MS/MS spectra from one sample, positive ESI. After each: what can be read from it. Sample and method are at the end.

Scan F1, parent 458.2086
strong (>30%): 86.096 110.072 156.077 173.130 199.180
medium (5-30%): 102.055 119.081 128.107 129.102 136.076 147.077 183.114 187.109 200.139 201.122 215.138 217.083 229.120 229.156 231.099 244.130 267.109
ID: By mass alone: 136.076 C8H10NO+, 129.102 C6H13N2O+, 128.107 C7H14NO+, 119.081 C4H11N2O2+, 102.055 C4H8NO2+, 86.096 C5H12N+. Possible markers: 136.076 (tyrosine immonium), 86.096 (leucine or isoleucine immonium). Retention 3.4 min.

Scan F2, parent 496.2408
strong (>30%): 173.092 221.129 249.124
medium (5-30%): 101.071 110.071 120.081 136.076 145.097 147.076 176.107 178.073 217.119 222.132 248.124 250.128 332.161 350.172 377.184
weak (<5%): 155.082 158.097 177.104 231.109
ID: Tentative composition C22H34N5O8+. The call may need more than this one scan. Retention 3.5 min.
Assigned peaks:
- 332.161 C17H22N3O4+
- 249.124 C13H17N2O3+
- 248.124 C9H18N3O5+
- 231.109 C8H15N4O4+
- 221.129 C12H17N2O2+
- 217.119 C9H17N2O4+
- 176.107 C11H14NO+
- 173.092 C7H13N2O3+
- 158.097 C11H12N+
- 155.082 C7H11N2O2+
- 147.076 C5H11N2O3+
- 145.097 C6H13N2O2+
- 136.076 C8H10NO+
- 120.081 C8H10N+
- 110.071 C5H8N3+
- 101.071 C4H9N2O+
Chance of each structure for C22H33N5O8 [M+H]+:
- CC(C)CC(NC(=O)C(Cc1ccc(O)cc1)NC(=O)C(CC(N)=O)NC(=O)C(N)CO)C(=O)O (in silico): 0.06
- CCC(C)C(NC(=O)C(Cc1ccc(O)cc1)NC(=O)C(CC(N)=O)NC(=O)C(N)CO)C(=O)O (in silico): 0.04
- none of these: 0.90

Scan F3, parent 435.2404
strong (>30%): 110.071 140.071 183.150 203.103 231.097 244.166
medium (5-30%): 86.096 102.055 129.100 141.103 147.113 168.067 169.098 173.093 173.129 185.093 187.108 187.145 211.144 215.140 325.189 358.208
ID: Likely magnesium adduct ion: MgC15H38N3O8Na+. Retention 3.5 min.

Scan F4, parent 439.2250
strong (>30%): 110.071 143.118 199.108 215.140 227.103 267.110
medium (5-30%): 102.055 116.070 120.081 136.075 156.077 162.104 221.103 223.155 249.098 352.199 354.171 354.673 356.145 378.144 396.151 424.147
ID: By mass alone: 156.077 C6H10N3O2+, 143.118 C7H15N2O+, 120.081 C8H10N+, 116.070 C5H10NO2+, 110.071 C5H8N3+, 102.055 C4H8NO2+. Possible markers: 120.081 (phenylalanine immonium), 110.071 (histidine immonium). Retention 3.5 min.

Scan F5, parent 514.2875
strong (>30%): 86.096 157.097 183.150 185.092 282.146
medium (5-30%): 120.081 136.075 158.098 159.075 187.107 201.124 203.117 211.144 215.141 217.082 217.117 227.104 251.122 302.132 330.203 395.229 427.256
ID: Likely formula C23H39N5O8 ([M+H]+, ion C23H40N5O8+). Retention 3.5 min.
Assigned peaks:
- 395.229 C19H31N4O5+
- 330.203 C15H28N3O5+
- 217.117 C9H17N2O4+
- 217.082 C8H13N2O5+
- 215.141 C13H17N3+•
- 211.144 C11H19N2O2+
- 203.117 C12H15N2O+
- 187.107 C8H15N2O3+
- 185.092 C8H13N2O3+
- 183.150 C10H19N2O+
- 157.097 C7H13N2O2+
- 136.075 C8H10NO+
- 120.081 C8H10N+
- 86.096 C5H12N+
Chance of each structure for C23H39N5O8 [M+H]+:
- CCC(C)C(NC(=O)C1CCCN1C(=O)C1CCCN1C(=O)C(N)CO)C(=O)NC(C(=O)O)C(C)O (in silico): 0.10
- CC(C)CC(NC(=O)C1CCCN1C(=O)C1CCCN1C(=O)C(N)CO)C(=O)NC(C(=O)O)C(C)O (in silico): 0.06
- none of these: 0.84

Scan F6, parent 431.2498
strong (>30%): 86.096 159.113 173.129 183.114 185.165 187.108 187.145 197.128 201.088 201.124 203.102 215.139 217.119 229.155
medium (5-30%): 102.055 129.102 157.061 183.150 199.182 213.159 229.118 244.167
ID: Tentative composition C19H35N4O7+. A better scan would help confirm this. Retention 3.5 min.
Assigned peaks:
- 229.155 C11H21N2O3+
- 229.118 C10H17N2O4+
- 215.139 C10H19N2O3+
- 213.159 C11H21N2O2+
- 203.102 C8H15N2O4+
- 201.088 C8H13N2O4+
- 197.128 C10H17N2O2+
- 187.145 C9H19N2O2+
- 187.108 C8H15N2O3+
- 185.165 C10H21N2O+
- 173.129 C8H17N2O2+
- 159.113 C7H15N2O2+
- 157.061 C6H9N2O3+
- 129.102 C6H13N2O+
- 102.055 C4H8NO2+
- 86.096 C5H12N+

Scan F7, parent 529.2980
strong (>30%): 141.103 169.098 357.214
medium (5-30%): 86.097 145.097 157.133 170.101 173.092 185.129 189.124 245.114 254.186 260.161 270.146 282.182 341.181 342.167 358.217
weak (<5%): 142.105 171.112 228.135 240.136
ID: By mass alone: 157.133 C8H17N2O+, 145.097 C6H13N2O2+, 141.103 C7H13N2O+, 86.097 C5H12N+. Retention 3.6 min.

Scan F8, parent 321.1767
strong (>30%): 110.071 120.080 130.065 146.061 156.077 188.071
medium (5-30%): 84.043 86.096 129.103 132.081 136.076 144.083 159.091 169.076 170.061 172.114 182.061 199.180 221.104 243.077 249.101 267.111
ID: By mass alone: 136.076 C8H10NO+, 132.081 C9H10N+, 129.103 C6H13N2O+, 120.080 C8H10N+, 110.071 C5H8N3+, 86.096 C5H12N+. Possible markers: 120.080 (phenylalanine immonium), 110.071 (histidine immonium), 86.096 (leucine or isoleucine immonium). Retention 3.6 min.

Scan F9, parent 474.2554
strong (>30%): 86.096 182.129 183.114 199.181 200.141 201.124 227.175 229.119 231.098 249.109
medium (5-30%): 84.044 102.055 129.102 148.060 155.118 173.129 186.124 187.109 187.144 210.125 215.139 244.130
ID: Likely formula C20H35N5O8 ([M+H]+, ion C20H36N5O8+). A better scan would help confirm this. Retention 3.6 min.
Assigned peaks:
- 249.109 C9H17N2O6+
- 244.130 C10H18N3O4+
- 231.098 C9H15N2O5+
- 229.119 C10H17N2O4+
- 227.175 C12H23N2O2+
- 215.139 C10H19N2O3+
- 210.125 C12H18O3+•
- 199.181 C11H23N2O+
- 187.144 C9H19N2O2+
- 186.124 C8H16N3O2+
- 183.114 C9H15N2O2+
- 182.129 C9H16N3O+
- 173.129 C8H17N2O2+
- 155.118 C8H15N2O+
- 148.060 C5H10NO4+
- 129.102 C6H13N2O+
- 102.055 C4H8NO2+
- 86.096 C5H12N+
- 84.044 C4H6NO+

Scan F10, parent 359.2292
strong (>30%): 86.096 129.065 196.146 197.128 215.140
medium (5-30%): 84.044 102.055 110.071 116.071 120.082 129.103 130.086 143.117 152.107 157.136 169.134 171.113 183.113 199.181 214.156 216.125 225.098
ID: [M+H]+ of C16H30N4O5; a weak lead is Gln-Val-Leu, CC(C)CC(NC(=O)C(NC(=O)C(N)CCC(N)=O)C(C)C)C(=O)O or something close to it. Retention 3.6 min.
Assigned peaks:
- 216.125 C13H16N2O+•
- 214.156 C10H20N3O2+
- 199.181 C11H23N2O+
- 197.128 C10H17N2O2+
- 183.113 C9H15N2O2+
- 171.113 C8H15N2O2+
- 169.134 C9H17N2O+
- 152.107 C9H14NO+
- 143.117 C7H15N2O+
- 130.086 C6H12NO2+
- 129.103 C6H13N2O+
- 129.065 C5H9N2O2+
- 120.082 C8H10N+
- 116.071 C5H10NO2+
- 110.071 C5H8N3+
- 102.055 C4H8NO2+
- 86.096 C5H12N+
- 84.044 C4H6NO+

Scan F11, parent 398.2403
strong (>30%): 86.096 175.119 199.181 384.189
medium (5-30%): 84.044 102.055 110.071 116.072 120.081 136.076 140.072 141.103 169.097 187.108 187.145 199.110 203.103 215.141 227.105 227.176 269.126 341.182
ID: By mass alone: 169.097 C8H13N2O2+, 141.103 C7H13N2O+, 136.076 C8H10NO+, 120.081 C8H10N+, 110.071 C5H8N3+, 102.055 C4H8NO2+, 86.096 C5H12N+, 84.044 C4H6NO+. Possible markers: 136.076 (tyrosine immonium), 120.081 (phenylalanine immonium), 110.071 (histidine immonium). Retention 3.6 min.

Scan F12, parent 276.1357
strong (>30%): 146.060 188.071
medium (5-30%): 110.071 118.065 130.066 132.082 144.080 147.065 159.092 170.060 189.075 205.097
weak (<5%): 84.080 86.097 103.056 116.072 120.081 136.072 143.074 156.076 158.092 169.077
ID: Likely Alanyl-tryptophan, CC(N)C(=O)NC(Cc1c[nH]c2ccccc12)C(=O)O or a close isomer (C14H17N3O3, [M+H]+). Class: Carboxylic acids and derivatives. Retention 3.6 min.
Assigned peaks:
- 205.097 C11H13N2O2+ (loss of C3H5NO)
- 188.071 C11H10NO2+ (loss of C3H8N2O)
- 170.060 C11H8NO+
- 159.092 C10H11N2+
- 146.060 C9H8NO+
- 144.080 C10H10N+
- 130.066 C9H8N+
- 118.065 C8H8N+
- 110.071 C5H8N3+
Chance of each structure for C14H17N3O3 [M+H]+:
- Alanyl-tryptophan, CC(N)C(=O)NC(Cc1c[nH]c2ccccc12)C(=O)O: 0.71
- none of these: 0.29

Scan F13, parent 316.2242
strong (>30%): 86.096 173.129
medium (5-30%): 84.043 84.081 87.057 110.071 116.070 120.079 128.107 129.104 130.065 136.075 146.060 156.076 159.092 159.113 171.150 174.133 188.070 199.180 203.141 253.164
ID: Likely formula C15H29N3O4 ([M+H]+, ion C15H30N3O4+). A better scan would help confirm this. Retention 3.7 min.
Assigned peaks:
- 199.180 C11H23N2O+
- 173.129 C8H17N2O2+
- 171.150 C9H19N2O+
- 159.113 C7H15N2O2+
- 159.092 C10H11N2+
- 156.076 C6H10N3O2+
- 146.060 C9H8NO+
- 136.075 C8H10NO+
- 130.065 C9H8N+
- 128.107 C7H14NO+
- 116.070 C5H10NO2+
- 110.071 C5H8N3+
- 86.096 C5H12N+
- 84.081 C5H10N+
- 84.043 C4H6NO+

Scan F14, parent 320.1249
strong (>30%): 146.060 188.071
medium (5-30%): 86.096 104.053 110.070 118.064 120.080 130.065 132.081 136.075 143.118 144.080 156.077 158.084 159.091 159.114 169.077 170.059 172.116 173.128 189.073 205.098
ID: [M+H]+ of C15H17N3O5; a weak lead is aspartyltryptophan, NC(CC(=O)O)C(=O)NC(Cc1c[nH]c2ccccc12)C(=O)O or something close to it. Class: Carboxylic acids and derivatives. Retention 3.7 min.
Assigned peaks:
- 205.098 C11H13N2O2+
- 188.071 C11H10NO2+
- 170.059 C11H8NO+
- 159.091 C10H11N2+
- 156.077 C6H10N3O2+
- 146.060 C9H8NO+
- 144.080 C10H10N+
- 136.075 C8H10NO+
- 132.081 C9H10N+
- 130.065 C9H8N+
- 120.080 C8H10N+
- 118.064 C8H8N+
- 86.096 C5H12N+
Chance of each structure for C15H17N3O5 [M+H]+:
- aspartyltryptophan, NC(CC(=O)O)C(=O)NC(Cc1c[nH]c2ccccc12)C(=O)O: 0.58
- NC(CC(=O)NC(Cc1c[nH]c2ccccc12)C(=O)O)C(=O)O: 0.04
- none of these: 0.38

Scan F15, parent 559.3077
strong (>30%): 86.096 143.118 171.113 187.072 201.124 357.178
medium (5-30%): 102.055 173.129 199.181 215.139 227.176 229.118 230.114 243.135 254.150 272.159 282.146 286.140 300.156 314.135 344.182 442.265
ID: Likely formula C24H42N6O9 ([M+H]+, ion C24H43N6O9+). Retention 3.7 min.
Assigned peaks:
- 442.265 C20H36N5O6+
- 357.178 C17H27NO7+•
- 344.182 C15H26N3O6+
- 286.140 C12H20N3O5+
- 272.159 C10H20N6O3+•
- 254.150 C12H20N3O3+
- 243.135 C12H15N6+
- 230.114 C9H16N3O4+
- 229.118 C10H17N2O4+
- 215.139 C10H19N2O3+
- 201.124 C9H17N2O3+
- 173.129 C8H17N2O2+
- 171.113 C8H15N2O2+
- 143.118 C7H15N2O+
- 102.055 C4H8NO2+
- 86.096 C5H12N+

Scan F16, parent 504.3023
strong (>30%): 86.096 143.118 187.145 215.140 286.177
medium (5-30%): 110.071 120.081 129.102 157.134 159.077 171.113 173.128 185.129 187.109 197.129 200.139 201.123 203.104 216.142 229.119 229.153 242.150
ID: By mass alone: 157.134 C8H17N2O+, 129.102 C6H13N2O+, 120.081 C8H10N+, 86.096 C5H12N+. Possible markers: 120.081 (phenylalanine immonium), 86.096 (leucine or isoleucine immonium). Retention 3.7 min.

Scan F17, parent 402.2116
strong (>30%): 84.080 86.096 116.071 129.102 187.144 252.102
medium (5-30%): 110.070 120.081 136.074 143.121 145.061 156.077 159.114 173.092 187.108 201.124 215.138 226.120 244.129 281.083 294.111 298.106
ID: By mass alone: 173.092 C7H13N2O3+, 145.061 C5H9N2O3+, 120.081 C8H10N+, 116.071 C5H10NO2+, 110.070 C5H8N3+, 86.096 C5H12N+. Possible markers: 120.081 (phenylalanine immonium), 110.070 (histidine immonium), 86.096 (leucine or isoleucine immonium). Retention 3.7 min.

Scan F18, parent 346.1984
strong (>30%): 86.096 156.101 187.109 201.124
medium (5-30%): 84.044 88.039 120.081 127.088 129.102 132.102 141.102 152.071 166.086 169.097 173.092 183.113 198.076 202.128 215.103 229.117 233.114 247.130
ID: Likely formula C15H27N3O6 ([M+H]+, ion C15H28N3O6+). Retention 3.7 min.
Assigned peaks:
- 247.130 C13H17N3O2+•
- 233.114 C9H17N2O5+
- 229.117 C10H17N2O4+
- 215.103 C9H15N2O4+
- 201.124 C9H17N2O3+
- 198.076 C9H12NO4+
- 183.113 C9H15N2O2+
- 173.092 C7H13N2O3+
- 169.097 C8H13N2O2+
- 166.086 C9H12NO2+
- 156.101 C8H14NO2+
- 152.071 C8H10NO2+
- 141.102 C7H13N2O+
- 132.102 C6H14NO2+
- 129.102 C6H13N2O+
- 120.081 C8H10N+
- 88.039 C3H6NO2+
- 86.096 C5H12N+
- 84.044 C4H6NO+
Chance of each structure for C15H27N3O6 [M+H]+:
- Asp-Ile-Val, CCC(C)C(NC(=O)C(N)CC(=O)O)C(=O)NC(C(=O)O)C(C)C: 0.15
- Asp-Leu-Val, CC(C)CC(NC(=O)C(N)CC(=O)O)C(=O)NC(C(=O)O)C(C)C: 0.12
- none of these: 0.73

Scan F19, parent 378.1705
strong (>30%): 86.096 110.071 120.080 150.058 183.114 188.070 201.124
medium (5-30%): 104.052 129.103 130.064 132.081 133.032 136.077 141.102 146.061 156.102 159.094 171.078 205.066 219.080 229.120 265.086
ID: Tentative composition C15H28N3O6S+. Retention 3.7 min.
Assigned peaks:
- 265.086 C9H17N2O5S+
- 229.120 C13H15N3O+•
- 219.080 C8H15N2O3S+
- 205.066 C10H11N3S+•
- 201.124 C9H17N2O3+
- 188.070 C11H10NO2+
- 156.102 C8H14NO2+
- 150.058 C5H12NO2S+
- 141.102 C7H13N2O+
- 133.032 C5H9O2S+
- 132.081 C9H10N+
- 130.064 C9H8N+
- 129.103 C6H13N2O+
- 120.080 C8H10N+
- 110.071 C5H8N3+
- 104.052 C4H10NS+
- 86.096 C5H12N+
Chance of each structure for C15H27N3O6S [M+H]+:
- Leu-Asp-Met, CSCCC(NC(=O)C(CC(=O)O)NC(=O)C(N)CC(C)C)C(=O)O: 0.16
- Asp-Ile-Met, CCC(C)C(NC(=O)C(N)CC(=O)O)C(=O)NC(CCSC)C(=O)O: 0.10
- Val-Glu-Met, CSCCC(NC(=O)C(CCC(=O)O)NC(=O)C(N)C(C)C)C(=O)O: 0.06
- Asp-Leu-Met, CSCCC(NC(=O)C(CC(C)C)NC(=O)C(N)CC(=O)O)C(=O)O: 0.05
- Ile-Asp-Met, CCC(C)C(N)C(=O)NC(CC(=O)O)C(=O)NC(CCSC)C(=O)O: 0.04
- none of these: 0.59

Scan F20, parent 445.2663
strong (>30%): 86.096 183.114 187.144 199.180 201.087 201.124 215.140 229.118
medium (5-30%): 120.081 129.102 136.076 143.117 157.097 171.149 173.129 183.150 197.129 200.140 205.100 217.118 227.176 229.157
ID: Tentative composition C20H37N4O7+. Retention 3.7 min.
Assigned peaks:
- 229.157 C14H19N3+•
- 229.118 C10H17N2O4+
- 227.176 C12H23N2O2+
- 217.118 C9H17N2O4+
- 205.100 C16H13+
- 201.124 C9H17N2O3+
- 201.087 C8H13N2O4+
- 200.140 C9H18N3O2+
- 199.180 C11H23N2O+
- 197.129 C10H17N2O2+
- 187.144 C9H19N2O2+
- 183.150 C10H19N2O+
- 173.129 C8H17N2O2+
- 171.149 C9H19N2O+
- 157.097 C7H13N2O2+
- 143.117 C7H15N2O+
- 136.076 C8H10NO+
- 129.102 C6H13N2O+
- 120.081 C8H10N+
- 86.096 C5H12N+

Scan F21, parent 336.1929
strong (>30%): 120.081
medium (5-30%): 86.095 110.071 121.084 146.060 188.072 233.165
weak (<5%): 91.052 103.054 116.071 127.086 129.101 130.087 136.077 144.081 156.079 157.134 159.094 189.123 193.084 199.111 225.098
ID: [M+H]+ of C17H25N3O4; a weak lead is Phe-Ile-Gly, CCC(C)C(NC(=O)C(N)Cc1ccccc1)C(=O)NCC(=O)O or something close to it. Retention 3.8 min.
Assigned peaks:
- 233.165 C14H21N2O+
- 189.123 C8H17N2O3+
- 146.060 C9H8NO+
- 120.081 C8H10N+
- 110.071 C5H8N3+
Chance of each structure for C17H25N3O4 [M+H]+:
- Phe-Leu-Gly, CC(C)CC(NC(=O)C(N)Cc1ccccc1)C(=O)NCC(=O)O: 0.11
- Phe-Ile-Gly, CCC(C)C(NC(=O)C(N)Cc1ccccc1)C(=O)NCC(=O)O: 0.10
- none of these: 0.79

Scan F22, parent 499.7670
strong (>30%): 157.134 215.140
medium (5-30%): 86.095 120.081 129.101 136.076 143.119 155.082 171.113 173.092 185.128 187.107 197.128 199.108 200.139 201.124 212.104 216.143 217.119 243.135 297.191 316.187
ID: By mass alone: 173.092 C7H13N2O3+, 157.134 C8H17N2O+, 136.076 C8H10NO+, 120.081 C8H10N+. Retention 3.8 min.

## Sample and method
Species: Kyphosus vaigiensis
MS platform: maXis
Preparation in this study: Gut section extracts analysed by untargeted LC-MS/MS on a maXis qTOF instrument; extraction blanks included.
Study design: Untargeted metabolomics of gut sections from Kyphosus fish fed monodiets of seaweeds (Sargassum, Gracilaria or a mixture) in captivity, compared with wild-caught fish. The design compares diets and gut sections.
Setting: farmed
Material: gut (foregut or midgut)
Treatment: mixed Sargassum and Gracilaria diet
Title: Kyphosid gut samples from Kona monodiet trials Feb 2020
